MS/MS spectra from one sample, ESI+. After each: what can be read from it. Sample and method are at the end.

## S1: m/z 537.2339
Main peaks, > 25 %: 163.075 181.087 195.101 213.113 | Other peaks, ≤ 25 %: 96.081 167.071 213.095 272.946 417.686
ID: Fragments with one fitting formula: 167.071 C9H11O3+, 96.081 C6H10N+.

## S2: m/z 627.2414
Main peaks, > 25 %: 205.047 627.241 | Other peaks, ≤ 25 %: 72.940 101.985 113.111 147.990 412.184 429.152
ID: Tentative composition C31H40NaO12+.
Peaks: 205.047 = C9H10NaO4+; 627.241 = precursor

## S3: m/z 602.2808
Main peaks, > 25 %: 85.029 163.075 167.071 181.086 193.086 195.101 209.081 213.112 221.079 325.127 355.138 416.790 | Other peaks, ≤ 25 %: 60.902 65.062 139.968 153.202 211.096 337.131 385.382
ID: Tentative composition C28H44NO13+.
Candidates for C28H40O13 [M+NH4]+, with the chance of each: COc1cc(CC(CO)C(COC2OC(CO)C(O)C(O)C2O)Cc2cc(OC)c(O)c(OC)c2)cc(OC)c1O, p=13%; COc1cc(CCCO)cc(OC)c1OC(CO)Cc1cc(OC)c(OC2OC(CO)C(O)C(O)C2O)c(OC)c1, p=5%; something else, p=82%
Peaks: 85.029 = C4H5O2+; 163.075 = C10H11O2+; 167.071 = C9H11O3+; 181.086 = C10H13O3+; 193.086 = C11H13O3+; 195.101 = C11H15O3+; 209.081 = C11H13O4+; 211.096 = C11H15O4+; 213.112 = C11H17O4+

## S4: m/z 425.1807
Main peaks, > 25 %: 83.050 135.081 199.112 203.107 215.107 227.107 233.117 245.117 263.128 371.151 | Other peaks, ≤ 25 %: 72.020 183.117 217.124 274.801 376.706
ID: Tentatively CC(C=CC1(O)C(C)=CC(=O)CC1(C)COC(=O)CC(C)(O)CC(=O)O)=CC(=O)O or a related isomer (C21H28O9, [M+H]+).
Candidates for C21H28O9 [M+H]+, with the chance of each: CC(C=CC1(O)C(C)=CC(=O)CC1(C)COC(=O)CC(C)(O)CC(=O)O)=CC(=O)O, p=43%; CC(C=CC1(O)C(C)=CC(=O)CC1(C)CO)=CC(=O)OC(C)(CC(=O)O)CC(=O)O, p=10%; something else, p=47%
Peaks: 83.050 = C5H7O+; 135.081 = C9H11O+; 183.117 = C14H15+; 199.112 = C14H15O+; 203.107 = C13H15O2+; 215.107 = C14H15O2+; 217.124 = C14H17O2+; 227.107 = C15H15O2+; 233.117 = C14H17O3+; 245.117 = C15H17O3+; 263.128 = C15H19O4+; 371.151 = C21H23O6+ (3 H2O lost)

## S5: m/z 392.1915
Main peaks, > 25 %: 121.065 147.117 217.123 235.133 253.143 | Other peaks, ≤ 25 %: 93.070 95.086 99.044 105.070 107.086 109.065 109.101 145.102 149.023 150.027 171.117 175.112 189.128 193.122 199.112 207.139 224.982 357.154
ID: Tentative composition C17H30NO9+.
Peaks: 93.070 = C7H9+; 95.086 = C7H11+; 99.044 = C5H7O2+; 105.070 = C8H9+; 107.086 = C8H11+; 109.065 = C7H9O+; 109.101 = C8H13+; 121.065 = C8H9O+; 145.102 = C11H13+; 147.117 = C11H15+; 149.023 = C8H5O3+; 171.117 = C13H15+; 175.112 = C12H15O+; 189.128 = C13H17O+; 193.122 = C12H17O2+; 199.112 = C14H15O+; 207.139 = C13H19O2+; 217.123 = C14H17O2+; 235.133 = C14H19O3+; 357.154 = C17H25O8+ (H2O + NH3 lost)

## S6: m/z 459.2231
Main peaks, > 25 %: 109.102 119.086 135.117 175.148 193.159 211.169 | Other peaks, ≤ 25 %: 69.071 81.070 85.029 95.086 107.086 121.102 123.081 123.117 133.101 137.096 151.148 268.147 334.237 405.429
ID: Tentatively CC1=CC(=O)CC(C)(C)C1CCC(C)OC1OC(COC(=O)CC(=O)O)C(O)C(O)C1O or a related isomer (C22H34O10, [M+H]+). Class: Fatty Acyls.
Candidates for C22H34O10 [M+H]+, with the chance of each: CC1=CC(=O)CC(C)(C)C1CCC(C)OC1OC(COC(=O)CC(=O)O)C(O)C(O)C1O, p=69%; something else, p=31%
Peaks: 69.071 = C5H9+; 81.070 = C6H9+; 85.029 = C4H5O2+; 95.086 = C7H11+; 107.086 = C8H11+; 109.102 = C8H13+; 119.086 = C9H11+; 121.102 = C9H13+; 123.081 = C8H11O+; 123.117 = C9H15+; 133.101 = C10H13+; 135.117 = C10H15+; 137.096 = C9H13O+; 151.148 = C11H19+; 175.148 = C13H19+; 193.159 = C13H21O+; 211.169 = C13H23O2+

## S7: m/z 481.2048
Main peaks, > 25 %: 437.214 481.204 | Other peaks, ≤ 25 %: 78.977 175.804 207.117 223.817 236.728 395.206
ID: Ion formula C22H34NaO10+; adduct and structure open. This ion alone may not settle the call.

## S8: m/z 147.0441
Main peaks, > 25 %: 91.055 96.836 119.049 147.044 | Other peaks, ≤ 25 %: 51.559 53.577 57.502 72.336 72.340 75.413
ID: Ion formula C9H7O2+; adduct and structure open. Possibly formed in the source.
Peaks: 91.055 = C7H7+ (C2O2 lost); 119.049 = C8H7O+ (CO lost); 147.044 = precursor

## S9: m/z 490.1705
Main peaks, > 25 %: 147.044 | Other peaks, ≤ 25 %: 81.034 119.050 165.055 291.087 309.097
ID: Tentatively O=C(C=Cc1ccc(O)cc1)OC1OC(CO)C(OC(=O)C=Cc2ccc(O)cc2)C(O)C1O or a related isomer (C24H24O10, [M+NH4]+). Class: Cinnamic acids and derivatives.
Candidates for C24H24O10 [M+NH4]+, with the chance of each: O=C(C=Cc1ccc(O)cc1)OCC1OC(OC(=O)C=Cc2ccc(O)cc2)C(O)C(O)C1O, p=13%; O=C(C=Cc1ccc(O)cc1)OC1OC(CO)C(OC(=O)C=Cc2ccc(O)cc2)C(O)C1O, p=7%; something else, p=80%
Peaks: 147.044 = C9H7O2+; 165.055 = C9H9O3+; 291.087 = C15H15O6+; 309.097 = C15H17O7+

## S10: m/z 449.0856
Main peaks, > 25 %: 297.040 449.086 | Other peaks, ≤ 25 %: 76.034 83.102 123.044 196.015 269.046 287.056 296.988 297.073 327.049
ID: Likely Mururin A, O=c1cc2oc3cc4c(c5oc(O)cc(c2cc1O)c35)CC(O)C(c1ccc(O)c(O)c1)O4 (C24H16O9, [M+H]+). Class: Flavonoids.
Candidates for C24H16O9 [M+H]+, with the chance of each: Mururin A, O=c1cc2oc3cc4c(c5oc(O)cc(c2cc1O)c35)CC(O)C(c1ccc(O)c(O)c1)O4, p=77%; something else, p=23%
Peaks: 123.044 = C7H7O2+; 269.046 = C15H9O5+; 287.056 = C15H11O6+; 297.040 = C16H9O6+; 449.086 = precursor

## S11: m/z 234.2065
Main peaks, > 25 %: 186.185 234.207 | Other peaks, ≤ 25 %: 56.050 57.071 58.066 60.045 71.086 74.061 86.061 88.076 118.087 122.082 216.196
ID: Tentatively N,N-bis(2-hydroxyethyl)octan-1-amine oxide, CCCCCCCC[N+]([O-])(CCO)CCO (C12H27NO3, [M+H]+).
Candidates for C12H27NO3 [M+H]+, with the chance of each: N,N-bis(2-hydroxyethyl)octan-1-amine oxide, CCCCCCCC[N+]([O-])(CCO)CCO, p=53%; CCCCC(CC)C[N+]([O-])(CCO)CCO (in silico), p=3%; something else, p=44%
Peaks: 56.050 = C3H6N+; 57.071 = C4H9+; 58.066 = C3H8N+; 71.086 = C5H11+; 74.061 = C3H8NO+; 88.076 = C4H10NO+; 118.087 = C5H12NO2+; 122.082 = C4H12NO3+; 186.185 = C11H24NO+ (CH4O2 lost); 216.196 = C12H26NO2+ (H2O lost); 234.207 = precursor

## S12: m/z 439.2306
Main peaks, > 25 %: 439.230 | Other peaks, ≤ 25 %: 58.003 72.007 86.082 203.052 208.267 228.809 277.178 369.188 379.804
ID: Ion formula C21H36NaO8+; adduct and structure open. This scan alone may not settle the call.

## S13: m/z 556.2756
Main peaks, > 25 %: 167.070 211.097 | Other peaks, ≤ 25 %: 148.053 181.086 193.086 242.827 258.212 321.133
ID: C27H42NO11+; most likely C27H38O11 as [M+NH4]+. No structure assigned.
Peaks: 167.070 = C9H11O3+; 181.086 = C10H13O3+; 193.086 = C11H13O3+; 211.097 = C11H15O4+

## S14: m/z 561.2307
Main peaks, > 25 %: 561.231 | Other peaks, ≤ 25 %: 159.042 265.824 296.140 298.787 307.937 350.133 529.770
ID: Ion formula C27H38NaO11+; adduct and structure open. This ion alone may not settle the call.

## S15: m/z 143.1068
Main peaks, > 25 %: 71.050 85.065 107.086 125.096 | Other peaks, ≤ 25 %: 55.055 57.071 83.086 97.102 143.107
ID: C8H15O2+; most likely C8H14O2 as [M+H]+. No structure assigned.
Peaks: 55.055 = C4H7+ (C4H8O2 lost); 57.071 = C4H9+ (C4H6O2 lost); 71.050 = C4H7O+ (C4H8O lost); 83.086 = C6H11+ (C2H4O2 lost); 85.065 = C5H9O+ (C3H6O lost); 97.102 = C7H13+ (CH2O2 lost); 107.086 = C8H11+ (2 H2O lost); 125.096 = C8H13O+ (H2O lost); 143.107 = precursor

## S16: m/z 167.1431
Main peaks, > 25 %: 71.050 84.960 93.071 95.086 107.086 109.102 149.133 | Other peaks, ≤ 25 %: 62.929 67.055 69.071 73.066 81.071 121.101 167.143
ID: C11H19O+; most likely C11H18O as [M+H]+. No structure assigned.
Peaks: 67.055 = C5H7+; 69.071 = C5H9+ (C6H10O lost); 71.050 = C4H7O+ (C7H12 lost); 73.066 = C4H9O+ (C7H10 lost); 81.071 = C6H9+ (C5H10O lost); 93.071 = C7H9+ (C4H10O lost); 95.086 = C7H11+ (C4H8O lost); 107.086 = C8H11+ (C3H8O lost); 109.102 = C8H13+ (C3H6O lost); 121.101 = C9H13+ (C2H6O lost); 149.133 = C11H17+ (H2O lost); 167.143 = precursor

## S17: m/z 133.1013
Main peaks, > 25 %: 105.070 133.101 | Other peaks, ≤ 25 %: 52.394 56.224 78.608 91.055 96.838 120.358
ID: Ion formula C10H13+; adduct and structure open.
Candidates for C10H14O [M+H-H2O]+, with the chance of each: Cuminyl alcohol, CC(C)c1ccc(CO)cc1, p=8%; 2-Methyl-1-phenylpropan-2-ol, CC(C)(O)Cc1ccccc1, p=4%; something else, p=88%
Peaks: 91.055 = C7H7+ (C3H6 lost); 105.070 = C8H9+ (C2H4 lost); 133.101 = precursor

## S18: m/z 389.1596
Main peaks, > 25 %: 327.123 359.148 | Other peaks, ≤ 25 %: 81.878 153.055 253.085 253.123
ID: Ion formula C21H25O7+; adduct and structure open.

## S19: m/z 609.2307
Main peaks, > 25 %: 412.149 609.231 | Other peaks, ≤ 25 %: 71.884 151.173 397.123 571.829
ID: Tentative composition C31H38NaO11+.
